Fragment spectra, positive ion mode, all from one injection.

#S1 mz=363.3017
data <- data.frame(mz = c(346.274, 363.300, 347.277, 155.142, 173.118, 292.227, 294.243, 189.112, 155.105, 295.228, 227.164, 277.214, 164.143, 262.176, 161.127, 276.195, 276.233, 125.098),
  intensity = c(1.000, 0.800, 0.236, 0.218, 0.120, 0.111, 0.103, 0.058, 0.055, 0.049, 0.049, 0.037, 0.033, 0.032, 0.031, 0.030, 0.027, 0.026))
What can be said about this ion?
Losses from the precursor: NH3 to 346.274. Ion formula probably C22H39N2O2+. Eluted at 296 s.

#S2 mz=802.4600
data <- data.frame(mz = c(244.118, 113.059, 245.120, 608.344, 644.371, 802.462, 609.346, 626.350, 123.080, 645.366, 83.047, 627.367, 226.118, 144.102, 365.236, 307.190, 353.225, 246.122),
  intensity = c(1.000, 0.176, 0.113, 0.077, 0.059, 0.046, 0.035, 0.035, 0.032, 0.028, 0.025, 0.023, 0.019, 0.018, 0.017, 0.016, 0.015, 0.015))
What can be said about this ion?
C40H68NO15+; most likely C40H67NO15 as [M+H]+. No structure assigned. Class: Organooxygen compounds. Eluted at 297 s.

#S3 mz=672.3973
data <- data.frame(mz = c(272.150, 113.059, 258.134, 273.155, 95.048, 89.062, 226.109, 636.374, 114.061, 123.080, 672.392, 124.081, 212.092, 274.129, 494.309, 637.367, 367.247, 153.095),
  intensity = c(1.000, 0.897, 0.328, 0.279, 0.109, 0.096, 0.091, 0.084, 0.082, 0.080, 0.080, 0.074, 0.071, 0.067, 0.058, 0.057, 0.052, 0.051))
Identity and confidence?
By mass alone: 123.080 C8H11O+, 113.059 C6H9O2+. Eluted at 298 s.

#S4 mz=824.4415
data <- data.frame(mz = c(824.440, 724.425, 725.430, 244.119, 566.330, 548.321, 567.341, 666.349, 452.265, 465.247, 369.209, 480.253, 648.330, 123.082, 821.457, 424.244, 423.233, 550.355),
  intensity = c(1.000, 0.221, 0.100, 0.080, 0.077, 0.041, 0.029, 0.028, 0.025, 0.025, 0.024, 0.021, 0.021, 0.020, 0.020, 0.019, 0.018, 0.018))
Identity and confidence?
C40H67NNaO15+; most likely C40H67NO15 as [M+Na]+. No structure assigned. Class: Organooxygen compounds. This ion alone may not settle the call. Eluted at 298 s.

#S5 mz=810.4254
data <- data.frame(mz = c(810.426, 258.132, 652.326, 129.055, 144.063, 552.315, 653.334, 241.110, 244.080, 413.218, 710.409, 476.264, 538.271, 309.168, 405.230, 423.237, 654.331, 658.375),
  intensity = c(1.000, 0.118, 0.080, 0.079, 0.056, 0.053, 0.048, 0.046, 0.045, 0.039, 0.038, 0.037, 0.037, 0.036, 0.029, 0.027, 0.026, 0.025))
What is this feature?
Unassigned. Eluted at 299 s.

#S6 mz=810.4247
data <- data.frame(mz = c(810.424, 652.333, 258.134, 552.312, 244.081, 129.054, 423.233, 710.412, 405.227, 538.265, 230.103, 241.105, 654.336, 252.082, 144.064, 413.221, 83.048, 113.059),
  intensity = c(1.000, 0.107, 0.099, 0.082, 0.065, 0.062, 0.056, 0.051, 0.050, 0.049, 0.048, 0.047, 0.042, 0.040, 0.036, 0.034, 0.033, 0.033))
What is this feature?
Unassigned. Eluted at 299 s.

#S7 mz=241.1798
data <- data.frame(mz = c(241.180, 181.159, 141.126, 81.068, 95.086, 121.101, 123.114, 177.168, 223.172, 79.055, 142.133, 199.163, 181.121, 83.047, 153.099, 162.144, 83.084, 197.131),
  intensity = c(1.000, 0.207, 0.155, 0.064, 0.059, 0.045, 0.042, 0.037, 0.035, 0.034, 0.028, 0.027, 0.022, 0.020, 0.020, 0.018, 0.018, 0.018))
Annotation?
Losses from the precursor: C2H4O2 to 181.159. Ion formula probably C14H25O3+. A better scan would help confirm this. Eluted at 300 s.

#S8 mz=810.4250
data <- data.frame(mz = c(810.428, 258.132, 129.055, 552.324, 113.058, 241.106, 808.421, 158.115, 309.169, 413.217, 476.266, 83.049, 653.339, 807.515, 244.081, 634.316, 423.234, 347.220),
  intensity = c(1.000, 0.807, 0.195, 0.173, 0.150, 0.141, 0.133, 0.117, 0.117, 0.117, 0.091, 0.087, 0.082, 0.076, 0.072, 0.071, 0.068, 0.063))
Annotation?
By mass alone: 83.049 C5H7O+. Eluted at 301 s.

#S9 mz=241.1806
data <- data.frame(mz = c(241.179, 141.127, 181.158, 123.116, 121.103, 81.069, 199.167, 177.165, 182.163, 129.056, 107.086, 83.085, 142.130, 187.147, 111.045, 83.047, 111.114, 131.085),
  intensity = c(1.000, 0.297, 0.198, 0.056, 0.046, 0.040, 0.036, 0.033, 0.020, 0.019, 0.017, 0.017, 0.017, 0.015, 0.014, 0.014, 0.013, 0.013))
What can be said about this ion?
Losses from the precursor: CH2O2 + H2O to 177.165. C14H25O3+; most likely C14H24O3 as [M+H]+. No structure assigned. Eluted at 302 s.
Candidates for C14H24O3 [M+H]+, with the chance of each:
CCCCCCCCC(=O)CC1CCC(=O)O1 (in silico), p=19%
none of these, p=81%

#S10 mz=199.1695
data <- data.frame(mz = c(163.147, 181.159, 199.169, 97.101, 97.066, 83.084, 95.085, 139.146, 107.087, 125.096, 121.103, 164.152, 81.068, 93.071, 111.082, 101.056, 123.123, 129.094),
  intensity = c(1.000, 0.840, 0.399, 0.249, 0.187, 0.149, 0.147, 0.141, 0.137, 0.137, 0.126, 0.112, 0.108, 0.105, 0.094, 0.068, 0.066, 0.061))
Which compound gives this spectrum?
Losses from the precursor: H2O to 181.159. Ion formula C12H23O2+; adduct and structure open. A better scan would help confirm this. Eluted at 304 s.

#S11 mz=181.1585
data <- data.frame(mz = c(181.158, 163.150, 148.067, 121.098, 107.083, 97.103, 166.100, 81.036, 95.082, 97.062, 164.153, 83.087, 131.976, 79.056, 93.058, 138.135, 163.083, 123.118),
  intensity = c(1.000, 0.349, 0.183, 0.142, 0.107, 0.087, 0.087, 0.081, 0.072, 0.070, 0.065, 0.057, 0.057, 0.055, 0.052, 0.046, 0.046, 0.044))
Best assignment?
Ion formula C12H21O+; adduct and structure open. May be an in-source fragment. Eluted at 304 s.

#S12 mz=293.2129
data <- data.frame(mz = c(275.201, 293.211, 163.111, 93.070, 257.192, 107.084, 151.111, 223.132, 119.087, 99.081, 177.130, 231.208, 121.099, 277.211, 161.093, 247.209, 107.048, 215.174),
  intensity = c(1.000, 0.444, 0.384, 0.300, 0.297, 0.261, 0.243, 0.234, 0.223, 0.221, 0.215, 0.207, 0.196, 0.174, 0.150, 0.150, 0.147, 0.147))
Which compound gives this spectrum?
Losses from the precursor: 2 H2O to 257.192. Eluted at 306 s.

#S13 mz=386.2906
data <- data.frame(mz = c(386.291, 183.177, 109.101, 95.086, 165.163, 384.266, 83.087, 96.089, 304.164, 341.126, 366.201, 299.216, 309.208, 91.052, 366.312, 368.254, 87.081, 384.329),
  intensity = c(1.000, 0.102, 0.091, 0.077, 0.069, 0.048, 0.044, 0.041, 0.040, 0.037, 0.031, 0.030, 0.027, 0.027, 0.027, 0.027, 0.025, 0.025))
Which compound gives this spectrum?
Ion formula probably C21H40NO5+. A better scan would help confirm this. Eluted at 306 s.

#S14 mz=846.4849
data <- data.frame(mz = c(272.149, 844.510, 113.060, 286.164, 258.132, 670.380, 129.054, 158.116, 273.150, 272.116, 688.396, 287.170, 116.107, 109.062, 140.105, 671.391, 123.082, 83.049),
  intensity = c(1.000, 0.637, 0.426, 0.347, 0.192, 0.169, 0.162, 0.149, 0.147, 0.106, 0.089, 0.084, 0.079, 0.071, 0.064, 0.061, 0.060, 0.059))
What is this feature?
Ion formula probably C42H72NO16+. Eluted at 306 s.

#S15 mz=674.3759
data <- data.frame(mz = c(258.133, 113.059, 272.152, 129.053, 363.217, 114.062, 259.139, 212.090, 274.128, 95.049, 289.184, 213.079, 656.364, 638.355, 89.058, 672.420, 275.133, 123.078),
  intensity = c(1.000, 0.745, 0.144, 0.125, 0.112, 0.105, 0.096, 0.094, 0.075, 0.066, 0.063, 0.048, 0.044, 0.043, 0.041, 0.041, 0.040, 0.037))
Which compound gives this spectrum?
By mass alone: 113.059 C6H9O2+, 95.049 C6H7O+. Eluted at 307 s.

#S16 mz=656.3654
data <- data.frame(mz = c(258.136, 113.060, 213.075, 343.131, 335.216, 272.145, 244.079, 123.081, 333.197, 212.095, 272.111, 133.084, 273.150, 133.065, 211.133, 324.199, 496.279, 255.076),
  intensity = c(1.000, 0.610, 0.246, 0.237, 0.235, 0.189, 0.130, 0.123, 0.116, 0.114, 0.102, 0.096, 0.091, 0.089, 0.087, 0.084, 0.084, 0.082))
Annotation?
By mass alone: 113.060 C6H9O2+. Eluted at 308 s.

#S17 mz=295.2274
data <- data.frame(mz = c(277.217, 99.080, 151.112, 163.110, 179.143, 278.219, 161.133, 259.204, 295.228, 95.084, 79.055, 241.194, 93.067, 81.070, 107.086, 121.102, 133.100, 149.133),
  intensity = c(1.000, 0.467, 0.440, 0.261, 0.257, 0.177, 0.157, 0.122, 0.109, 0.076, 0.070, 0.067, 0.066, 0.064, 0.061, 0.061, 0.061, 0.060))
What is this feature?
Losses from the precursor: H2O to 277.217. A weak lead: FA 18:3;O, C18H30O3, [M+H]+. Eluted at 308 s.

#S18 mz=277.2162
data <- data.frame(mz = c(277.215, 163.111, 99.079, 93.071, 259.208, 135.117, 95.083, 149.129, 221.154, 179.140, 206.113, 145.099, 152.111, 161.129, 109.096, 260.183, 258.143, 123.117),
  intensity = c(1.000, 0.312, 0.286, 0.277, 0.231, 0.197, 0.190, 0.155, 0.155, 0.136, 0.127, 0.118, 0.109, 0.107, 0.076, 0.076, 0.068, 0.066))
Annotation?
Losses from the precursor: C4H8 to 221.154. Ion formula C18H29O2+; adduct and structure open. Eluted at 308 s.

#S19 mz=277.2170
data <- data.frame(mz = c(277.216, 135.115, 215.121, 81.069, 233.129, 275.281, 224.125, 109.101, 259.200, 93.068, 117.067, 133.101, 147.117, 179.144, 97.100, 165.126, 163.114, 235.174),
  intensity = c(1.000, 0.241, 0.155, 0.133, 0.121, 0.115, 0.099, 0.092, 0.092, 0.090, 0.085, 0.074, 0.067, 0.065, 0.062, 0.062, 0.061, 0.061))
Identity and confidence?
Ion formula probably C18H29O2+. Eluted at 309 s.

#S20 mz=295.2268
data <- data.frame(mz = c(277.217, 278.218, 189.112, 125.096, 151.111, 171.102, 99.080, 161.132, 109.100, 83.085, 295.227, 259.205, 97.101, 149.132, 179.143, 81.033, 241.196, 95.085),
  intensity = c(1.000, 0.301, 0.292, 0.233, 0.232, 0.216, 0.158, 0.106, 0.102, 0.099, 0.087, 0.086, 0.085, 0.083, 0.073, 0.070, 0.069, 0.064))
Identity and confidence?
Losses from the precursor: H2O to 277.217. Ion formula C18H31O3+; adduct and structure open. Eluted at 310 s.

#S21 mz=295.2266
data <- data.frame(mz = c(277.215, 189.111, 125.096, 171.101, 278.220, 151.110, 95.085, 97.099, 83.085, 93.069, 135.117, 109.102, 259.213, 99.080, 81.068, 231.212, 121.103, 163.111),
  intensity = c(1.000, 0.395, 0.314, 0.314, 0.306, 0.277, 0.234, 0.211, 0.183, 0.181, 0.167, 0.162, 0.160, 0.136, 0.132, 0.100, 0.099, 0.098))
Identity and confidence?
Losses from the precursor: H2O to 277.215. A weak lead: FA 18:3;O, C18H30O3, [M+H]+. A better scan would help confirm this. Eluted at 311 s.

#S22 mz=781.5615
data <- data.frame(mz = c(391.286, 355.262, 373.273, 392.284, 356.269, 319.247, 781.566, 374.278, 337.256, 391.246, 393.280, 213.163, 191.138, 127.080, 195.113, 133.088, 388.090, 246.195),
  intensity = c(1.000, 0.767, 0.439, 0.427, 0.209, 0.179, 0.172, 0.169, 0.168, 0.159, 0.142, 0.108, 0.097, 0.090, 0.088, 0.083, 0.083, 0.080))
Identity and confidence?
Ion formula C48H77O8+; adduct and structure open. Eluted at 311 s.

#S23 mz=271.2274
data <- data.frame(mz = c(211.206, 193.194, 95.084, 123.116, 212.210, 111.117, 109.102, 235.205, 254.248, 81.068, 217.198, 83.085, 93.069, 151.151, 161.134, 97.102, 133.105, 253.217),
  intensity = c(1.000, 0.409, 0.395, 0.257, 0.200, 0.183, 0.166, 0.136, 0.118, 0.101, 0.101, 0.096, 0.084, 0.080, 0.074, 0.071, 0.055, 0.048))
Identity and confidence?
Losses from the precursor: 2 H2O to 235.205, C2H4O2 to 211.206. C16H31O3+; most likely C16H30O3 as [M+H]+. No structure assigned. Eluted at 313 s.

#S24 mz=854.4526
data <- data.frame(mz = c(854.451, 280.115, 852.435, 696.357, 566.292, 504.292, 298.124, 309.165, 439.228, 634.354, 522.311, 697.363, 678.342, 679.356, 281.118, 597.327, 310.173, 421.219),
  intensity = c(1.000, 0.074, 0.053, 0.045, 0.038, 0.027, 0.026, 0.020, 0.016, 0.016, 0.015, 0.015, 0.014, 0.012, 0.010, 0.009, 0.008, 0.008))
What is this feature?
C41H69NNaO16+; most likely C41H69NO16 as [M+Na]+. No structure assigned. This ion alone may not settle the call. Eluted at 313 s.

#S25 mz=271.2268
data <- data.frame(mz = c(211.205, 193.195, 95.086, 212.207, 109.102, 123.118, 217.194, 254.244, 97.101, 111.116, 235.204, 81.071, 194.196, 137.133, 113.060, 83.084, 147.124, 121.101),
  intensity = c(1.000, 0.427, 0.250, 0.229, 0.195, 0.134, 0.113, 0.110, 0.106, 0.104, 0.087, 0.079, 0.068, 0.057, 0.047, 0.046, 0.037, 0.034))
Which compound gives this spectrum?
Losses from the precursor: 3 H2O to 217.194, C2H4O2 to 211.205. C16H31O3+; most likely C16H30O3 as [M+H]+. No structure assigned. Eluted at 314 s.

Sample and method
Organism: Homo sapiens
Instrument: maXis impact HD
Study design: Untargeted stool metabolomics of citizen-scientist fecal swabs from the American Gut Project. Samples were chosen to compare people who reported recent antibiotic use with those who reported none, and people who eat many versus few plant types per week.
Extract: 90% ethanol-water
Material: stool (fecal swab)
Method: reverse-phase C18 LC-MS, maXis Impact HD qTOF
Data set: American Gut Phase 1 - Metabolomics
